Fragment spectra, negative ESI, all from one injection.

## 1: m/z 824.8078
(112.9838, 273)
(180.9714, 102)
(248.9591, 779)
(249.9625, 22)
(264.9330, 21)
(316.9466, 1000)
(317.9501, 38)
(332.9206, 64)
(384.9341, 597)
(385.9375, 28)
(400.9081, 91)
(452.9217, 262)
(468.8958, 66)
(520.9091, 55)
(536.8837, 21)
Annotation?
Likely salt cluster ion: C12H12O24Na9K2-. Energy setting: 20.

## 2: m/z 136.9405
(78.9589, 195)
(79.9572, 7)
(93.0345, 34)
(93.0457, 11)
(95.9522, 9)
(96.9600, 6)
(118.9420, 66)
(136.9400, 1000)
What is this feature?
Likely inorganic or metal-containing ion. Energy setting: 25.

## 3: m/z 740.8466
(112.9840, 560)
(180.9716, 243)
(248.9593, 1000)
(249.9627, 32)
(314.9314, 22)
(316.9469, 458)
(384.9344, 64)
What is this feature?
Likely salt cluster ion: C11H11O22Na9K-. Energy setting: 25.

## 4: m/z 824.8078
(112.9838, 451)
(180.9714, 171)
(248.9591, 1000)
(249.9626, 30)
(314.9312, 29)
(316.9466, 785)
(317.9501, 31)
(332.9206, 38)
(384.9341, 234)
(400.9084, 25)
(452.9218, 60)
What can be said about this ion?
Likely salt cluster ion: C12H12O24Na9K2-. Energy setting: 25.

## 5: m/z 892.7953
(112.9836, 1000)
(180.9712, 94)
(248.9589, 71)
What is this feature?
Likely salt cluster ion: C13H9O22F6Na8K2-. Energy setting: 50.

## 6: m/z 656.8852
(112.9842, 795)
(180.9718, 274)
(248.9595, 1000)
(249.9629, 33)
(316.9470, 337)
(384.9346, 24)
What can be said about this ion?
Likely inorganic or metal-containing ion. Energy setting: 25.

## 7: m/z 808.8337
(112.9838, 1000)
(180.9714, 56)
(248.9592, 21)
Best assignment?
Likely salt cluster ion: C12H12O24Na10K-. This scan alone may not settle the call. Energy setting: 50.

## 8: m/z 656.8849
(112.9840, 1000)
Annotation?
Likely inorganic or metal-containing ion. This scan alone may not settle the call. Energy setting: 50.

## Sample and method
Study organism: Homo sapiens
Study: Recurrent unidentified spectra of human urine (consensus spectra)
